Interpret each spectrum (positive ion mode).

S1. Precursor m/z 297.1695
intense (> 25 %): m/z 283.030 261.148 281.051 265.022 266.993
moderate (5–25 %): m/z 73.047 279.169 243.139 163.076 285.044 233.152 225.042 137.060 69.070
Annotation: Ion formula C16H25O5+; adduct and structure open. Another ion of the same compound would help confirm this. The spectrum may be mixed. Elutes at 8.4 min. Energy setting: 32.

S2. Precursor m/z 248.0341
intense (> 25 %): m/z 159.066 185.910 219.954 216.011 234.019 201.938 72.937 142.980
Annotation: Reads as inorganic or metal-containing ion. A better scan would help confirm this. Elutes at 8.2 min. Energy setting: 32.

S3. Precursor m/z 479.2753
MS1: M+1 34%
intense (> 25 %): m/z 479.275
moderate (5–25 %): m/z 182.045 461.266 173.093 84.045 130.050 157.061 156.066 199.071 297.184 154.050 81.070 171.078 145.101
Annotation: Ion formula probably C25H39N2O7+. Elutes at 8.3 min. Energy setting: 32.
Peaks: 81.070: C6H9+ | 84.045: C4H6NO+ | 130.050: C5H8NO3+ | 145.101: C11H13+ | 154.050: C7H8NO3+ | 156.066: C7H10NO3+ | 157.061: C6H9N2O3+ | 182.045: C8H8NO4+ | 199.071: C8H11N2O4+ | 297.184: C20H25O2+ | 461.266: C25H37N2O6+ | 479.275: C25H39N2O7+ (precursor)

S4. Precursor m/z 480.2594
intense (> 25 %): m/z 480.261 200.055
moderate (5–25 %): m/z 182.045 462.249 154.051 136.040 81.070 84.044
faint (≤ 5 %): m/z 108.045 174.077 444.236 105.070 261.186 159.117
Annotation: C25H38NO8+; most likely C25H37NO8 as [M+H]+. No structure assigned. The spectrum may be mixed. Elutes at 8.3 min. Energy setting: 32.
Peaks: 81.070: C6H9+ | 84.044: C4H6NO+ | 105.070: C8H9+ | 108.045: C6H6NO+ | 136.040: C7H6NO2+ | 154.051: C7H8NO3+ | 159.117: C12H15+ | 174.077: C7H12NO4+ | 182.045: C8H8NO4+ | 200.055: C8H10NO5+ | 462.249: C25H36NO7+ | 480.261: C25H38NO8+ (precursor)

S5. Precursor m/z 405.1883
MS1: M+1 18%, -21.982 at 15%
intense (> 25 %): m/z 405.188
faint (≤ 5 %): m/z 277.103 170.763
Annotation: Ion formula probably C20H30NaO7+. A better scan would help confirm this. Elutes at 8.3 min. Energy setting: 32.

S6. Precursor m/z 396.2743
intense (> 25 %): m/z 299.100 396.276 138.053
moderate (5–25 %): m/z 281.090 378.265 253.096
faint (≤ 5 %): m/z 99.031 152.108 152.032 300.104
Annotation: Ion formula probably C22H38NO5+. Another ion of the same compound would help confirm this. The spectrum may be mixed. Elutes at 8.3 min. Energy setting: 32.

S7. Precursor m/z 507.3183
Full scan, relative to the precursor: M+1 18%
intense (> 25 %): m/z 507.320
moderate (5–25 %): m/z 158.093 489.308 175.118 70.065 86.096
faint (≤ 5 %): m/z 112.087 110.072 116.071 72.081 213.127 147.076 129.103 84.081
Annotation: C26H43N4O6+; most likely C26H42N4O6 as [M+H]+. No structure assigned. Elutes at 8.3 min. Energy setting: 32.
Peaks: 70.065: C4H8N+ | 72.081: C4H10N+ | 84.081: C5H10N+ | 86.096: C5H12N+ | 110.072: C5H8N3+ | 112.087: C5H10N3+ | 116.071: C5H10NO2+ | 129.103: C6H13N2O+ | 147.076: C5H11N2O3+ | 158.093: C6H12N3O2+ | 175.118: C6H15N4O2+ | 213.127: C15H17O+ | 489.308: C26H41N4O5+ | 507.320: C26H43N4O6+ (precursor)

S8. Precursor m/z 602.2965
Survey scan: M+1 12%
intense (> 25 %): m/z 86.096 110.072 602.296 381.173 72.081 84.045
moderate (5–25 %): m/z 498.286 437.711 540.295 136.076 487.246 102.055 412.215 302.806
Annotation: Low-mass fragments fit 136.076 C8H10NO+, 110.072 C5H8N3+, 102.055 C4H8NO2+, 86.096 C5H12N+, 84.045 C4H6NO+, 72.081 C4H10N+. Commonly read as 110.072 (histidine immonium), 86.096 (leucine or isoleucine immonium), 84.045 (glutamate or glutamine fragment), though other structures fit. Elutes at 8.2 min. Energy setting: 32.

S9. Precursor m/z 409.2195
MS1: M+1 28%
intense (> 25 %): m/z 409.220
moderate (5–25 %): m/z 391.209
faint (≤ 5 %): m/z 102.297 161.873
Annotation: Ion formula probably C20H34NaO7+. A better scan would help confirm this. Elutes at 8.3 min. Energy setting: 32.
Possible structures for C20H34O7 [M+Na]+ (probability): 17% Rhodojaponin VI, CC1(O)CC23CC(O)C4(O)C(C(O)C(O)C4(C)C)C(C)(O)C2CCC1C3O | 83% not listed
Peaks: 391.209: C20H32NaO6+ | 409.220: C20H34NaO7+ (precursor)

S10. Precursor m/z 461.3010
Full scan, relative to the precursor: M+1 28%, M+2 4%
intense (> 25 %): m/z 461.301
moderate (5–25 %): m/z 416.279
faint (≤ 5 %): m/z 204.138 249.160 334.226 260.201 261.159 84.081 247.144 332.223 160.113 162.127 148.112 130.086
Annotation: Ion formula probably C26H41N2O5+. Elutes at 8.3 min. Energy setting: 32.
Peaks: 84.081: C5H10N+ | 130.086: C6H12NO2+ | 148.112: C10H14N+ | 160.113: C11H14N+ | 162.127: C11H16N+ | 204.138: C13H18NO+ | 247.144: C14H19N2O2+ | 249.160: C14H21N2O2+ | 260.201: C17H26NO+ | 261.159: C15H21N2O2+ | 332.223: C20H30NO3+ | 334.226: C19H30N2O3+• | 416.279: C25H38NO4+ | 461.301: C26H41N2O5+ (precursor)

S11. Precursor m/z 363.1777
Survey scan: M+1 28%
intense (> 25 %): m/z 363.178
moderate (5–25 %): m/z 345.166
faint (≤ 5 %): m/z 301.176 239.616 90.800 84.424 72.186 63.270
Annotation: Ion formula C18H28NaO6+; adduct and structure open. A better scan would help confirm this. Elutes at 8.2 min. Energy setting: 32.

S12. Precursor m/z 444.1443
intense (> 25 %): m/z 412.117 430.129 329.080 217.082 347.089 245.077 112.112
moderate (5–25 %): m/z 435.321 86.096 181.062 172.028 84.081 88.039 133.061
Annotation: Mass differences fit CH4O to 412.117. Low-mass fragments fit 112.112 C7H14N+, 88.039 C3H6NO2+, 86.096 C5H12N+, 84.081 C5H10N+. Commonly read as 86.096 (leucine or isoleucine immonium), 84.081 (lysine or pipecolate immonium), though other structures fit. Candidate ion formulas, none certain: C18H26N3O8S+ 0.12. The spectrum may be mixed. Elutes at 8.3 min. Energy setting: 32.

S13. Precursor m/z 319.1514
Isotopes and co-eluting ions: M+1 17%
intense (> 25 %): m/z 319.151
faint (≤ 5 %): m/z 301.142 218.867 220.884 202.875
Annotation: C16H24NaO5+; most likely C16H24O5 as [M+Na]+. No structure assigned. Elutes at 8.3 min. Energy setting: 32.

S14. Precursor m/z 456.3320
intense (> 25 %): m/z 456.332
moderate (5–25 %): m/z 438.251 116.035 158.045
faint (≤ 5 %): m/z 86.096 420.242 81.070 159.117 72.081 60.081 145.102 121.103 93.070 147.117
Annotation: Low-mass fragments fit 159.117 C12H15+, 158.045 C6H8NO4+, 147.117 C11H15+, 116.035 C4H6NO3+, 93.070 C7H9+, 86.096 C5H12N+, 81.070 C6H9+, 72.081 C4H10N+, 60.081 C3H10N+. Commonly read as 86.096 (leucine or isoleucine immonium), though other structures fit. The spectrum may be mixed. Elutes at 8.3 min. Energy setting: 32.

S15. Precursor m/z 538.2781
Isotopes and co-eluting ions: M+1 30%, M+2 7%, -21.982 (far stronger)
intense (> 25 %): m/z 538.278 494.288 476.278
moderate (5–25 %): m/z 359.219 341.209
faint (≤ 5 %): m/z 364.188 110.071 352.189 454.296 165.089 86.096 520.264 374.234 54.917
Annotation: C29H41NNaO7+; most likely C29H41NO7 as [M+Na]+. No structure assigned. Another ion of the same compound would help confirm this. Elutes at 8.2 min. Energy setting: 32.
Peaks: 86.096: C5H12N+ | 165.089: C8H14NaO2+ | 341.209: C20H30NaO3+ | 352.189: C20H27NNaO3+ | 359.219: C20H32NaO4+ | 364.188: C21H27NNaO3+ | 454.296: C28H40NO4+ | 476.278: C28H39NNaO4+ | 494.288: C28H41NNaO5+ | 538.278: C29H41NNaO7+ (precursor)

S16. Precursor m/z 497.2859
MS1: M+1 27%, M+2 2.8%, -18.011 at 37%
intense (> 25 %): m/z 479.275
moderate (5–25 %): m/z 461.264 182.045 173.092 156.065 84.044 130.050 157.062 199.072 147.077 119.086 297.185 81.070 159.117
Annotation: Ion formula C25H41N2O8+; adduct and structure open. A better scan would help confirm this. Elutes at 8.3 min. Energy setting: 32.
Peaks: 81.070: C6H9+ | 84.044: C4H6NO+ | 119.086: C9H11+ | 130.050: C5H8NO3+ | 147.077: C5H11N2O3+ | 156.065: C7H10NO3+ | 157.062: C6H9N2O3+ | 159.117: C12H15+ | 173.092: C7H13N2O3+ | 182.045: C8H8NO4+ | 199.072: C8H11N2O4+ | 461.264: C25H37N2O6+ | 479.275: C25H39N2O7+

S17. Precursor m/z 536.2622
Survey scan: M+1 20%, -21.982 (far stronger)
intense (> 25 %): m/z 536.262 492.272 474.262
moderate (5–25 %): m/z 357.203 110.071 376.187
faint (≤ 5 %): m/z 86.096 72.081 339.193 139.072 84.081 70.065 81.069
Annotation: C29H39NNaO7+; most likely C29H39NO7 as [M+Na]+. No structure assigned. Elutes at 8.3 min. Energy setting: 32.
Peaks: 70.065: C4H8N+ | 72.081: C4H10N+ | 81.069: C6H9+ | 84.081: C5H10N+ | 86.096: C5H12N+ | 339.193: C20H28NaO3+ | 357.203: C20H30NaO4+ | 376.187: C19H29NaO6+• | 474.262: C28H37NNaO4+ | 492.272: C28H39NNaO5+ | 536.262: C29H39NNaO7+ (precursor)

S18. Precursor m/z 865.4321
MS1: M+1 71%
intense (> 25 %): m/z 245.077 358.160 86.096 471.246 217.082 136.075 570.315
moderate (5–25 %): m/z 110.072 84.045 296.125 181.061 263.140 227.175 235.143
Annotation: Low-mass fragments fit 136.075 C8H10NO+, 110.072 C5H8N3+, 86.096 C5H12N+, 84.045 C4H6NO+. Commonly read as 136.075 (tyrosine immonium), 110.072 (histidine immonium), 86.096 (leucine or isoleucine immonium), though other structures fit. Elutes at 8.3 min. Energy setting: 32.

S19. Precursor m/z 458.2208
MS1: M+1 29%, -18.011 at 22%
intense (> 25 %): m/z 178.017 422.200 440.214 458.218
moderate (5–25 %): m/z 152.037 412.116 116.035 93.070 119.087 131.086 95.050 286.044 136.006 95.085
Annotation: Mass differences fit 2 H2O to 422.200. Low-mass fragments fit 131.086 C10H11+, 95.050 C6H7O+, 93.070 C7H9+. Elutes at 8.3 min. Energy setting: 32.

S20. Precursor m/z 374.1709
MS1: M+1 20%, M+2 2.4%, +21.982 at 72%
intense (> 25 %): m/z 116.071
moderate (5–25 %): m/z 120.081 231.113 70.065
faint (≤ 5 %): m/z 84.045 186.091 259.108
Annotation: Tentatively O=C1CCC(C(=O)NC(Cc2ccccc2)C(=O)N2CCCC2C(=O)O)N1 or a related isomer (C19H23N3O5, [M+H]+). Elutes at 8.3 min. Energy setting: 32.
Possible structures (probability): 62% O=C1CCC(C(=O)NC(Cc2ccccc2)C(=O)N2CCCC2C(=O)O)N1 as [M+H]+ | 8% Glu-Phe-Pro, NC(CCC(=O)O)C(=O)NC(Cc1ccccc1)C(=O)N1CCCC1C(=O)O as [M+H-H2O]+ | 30% not listed
Peaks: 70.065: C4H8N+ | 116.071: C5H10NO2+ | 120.081: C8H10N+ | 231.113: C13H15N2O2+

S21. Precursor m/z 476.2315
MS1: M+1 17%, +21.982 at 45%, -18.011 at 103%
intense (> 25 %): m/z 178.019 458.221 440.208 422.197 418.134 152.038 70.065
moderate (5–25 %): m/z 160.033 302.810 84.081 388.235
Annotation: Mass differences fit H2O to 458.221. Low-mass fragments fit 84.081 C5H10N+, 70.065 C4H8N+. Commonly read as 84.081 (lysine or pipecolate immonium), 70.065 (proline immonium), though other structures fit. Elutes at 8.3 min. Energy setting: 32.

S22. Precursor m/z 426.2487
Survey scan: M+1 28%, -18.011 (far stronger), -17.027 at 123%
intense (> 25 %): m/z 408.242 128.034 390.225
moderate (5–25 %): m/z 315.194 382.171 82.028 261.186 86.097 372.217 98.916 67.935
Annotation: Ion formula probably C22H36NO7+. Another ion of the same compound would help confirm this. Elutes at 8.3 min. Energy setting: 32.

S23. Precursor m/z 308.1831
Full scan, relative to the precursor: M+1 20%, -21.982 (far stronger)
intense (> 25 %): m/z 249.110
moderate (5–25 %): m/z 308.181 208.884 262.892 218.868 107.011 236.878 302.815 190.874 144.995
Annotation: Ion formula probably C15H27NNaO4+. Elutes at 8.2 min. Energy setting: 32.
Peaks: 107.011: C4H4NaO2+ | 249.110: C12H18NaO4+ | 308.181: C15H27NNaO4+ (precursor)

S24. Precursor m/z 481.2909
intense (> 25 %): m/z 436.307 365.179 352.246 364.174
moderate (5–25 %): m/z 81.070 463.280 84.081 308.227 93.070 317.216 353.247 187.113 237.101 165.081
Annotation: Ion formula probably C25H41N2O7+. A better scan would help confirm this. The spectrum may be mixed. Elutes at 8.2 min. Energy setting: 32.

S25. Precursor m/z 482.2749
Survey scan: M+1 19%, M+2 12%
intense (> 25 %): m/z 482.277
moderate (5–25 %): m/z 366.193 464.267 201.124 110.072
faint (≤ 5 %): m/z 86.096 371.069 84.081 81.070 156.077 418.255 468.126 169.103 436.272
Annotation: Low-mass fragments fit 156.077 C6H10N3O2+, 86.096 C5H12N+, 84.081 C5H10N+, 81.070 C6H9+. Commonly read as 86.096 (leucine or isoleucine immonium), 84.081 (lysine or pipecolate immonium), though other structures fit. Elutes at 8.3 min. Energy setting: 32.

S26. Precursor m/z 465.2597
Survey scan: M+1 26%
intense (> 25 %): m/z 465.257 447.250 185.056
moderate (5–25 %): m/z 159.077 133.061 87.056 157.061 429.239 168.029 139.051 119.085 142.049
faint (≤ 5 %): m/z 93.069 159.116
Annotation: Ion formula probably C24H37N2O7+. Elutes at 8.3 min. Energy setting: 32.
Peaks: 87.056: C3H7N2O+ | 93.069: C7H9+ | 119.085: C9H11+ | 133.061: C4H9N2O3+ | 142.049: C6H8NO3+ | 157.061: C6H9N2O3+ | 159.077: C6H11N2O3+ | 168.029: C7H6NO4+ | 185.056: C7H9N2O4+ | 429.239: C24H33N2O5+ | 447.250: C24H35N2O6+ | 465.257: C24H37N2O7+ (precursor)

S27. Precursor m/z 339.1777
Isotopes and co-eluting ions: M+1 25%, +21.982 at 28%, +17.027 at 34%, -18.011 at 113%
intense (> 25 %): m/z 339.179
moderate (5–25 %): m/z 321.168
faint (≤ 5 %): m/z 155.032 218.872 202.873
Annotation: Ion formula probably C16H28NaO6+. Elutes at 8.2 min. Energy setting: 32.
Peaks: 155.032: C5H8NaO4+ | 321.168: C16H26NaO5+ | 339.179: C16H28NaO6+ (precursor)

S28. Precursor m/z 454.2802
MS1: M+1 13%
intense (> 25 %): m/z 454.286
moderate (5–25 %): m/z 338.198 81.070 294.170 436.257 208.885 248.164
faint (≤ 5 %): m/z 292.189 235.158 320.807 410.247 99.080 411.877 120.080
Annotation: Low-mass fragments fit 120.080 C8H10N+, 99.080 C6H11O+, 81.070 C6H9+. Candidate ion formulas, none certain: C24H40NO7+ 0.32. Elutes at 8.2 min. Energy setting: 32.

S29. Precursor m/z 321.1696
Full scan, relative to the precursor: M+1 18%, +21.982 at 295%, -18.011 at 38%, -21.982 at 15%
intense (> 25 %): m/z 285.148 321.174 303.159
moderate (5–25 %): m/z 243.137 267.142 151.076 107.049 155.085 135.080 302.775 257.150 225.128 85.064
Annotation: C18H25O5+; most likely C18H24O5 as [M+H]+. No structure assigned. Elutes at 8.2 min. Energy setting: 32.
Peaks: 107.049: C7H7O+ | 135.080: C9H11O+ | 151.076: C9H11O2+ | 155.085: C12H11+ | 225.128: C16H17O+ | 285.148: C18H21O3+ | 303.159: C18H23O4+

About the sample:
Organism or sample type: Homo sapiens
Mass spectrometer: Thermo Q Exactive HF-X Orbitrap
This injection: clinical group: normal semen quality; material: seminal plasma; birth outcome: Not-live birth; seminal quality: NSQ
Title: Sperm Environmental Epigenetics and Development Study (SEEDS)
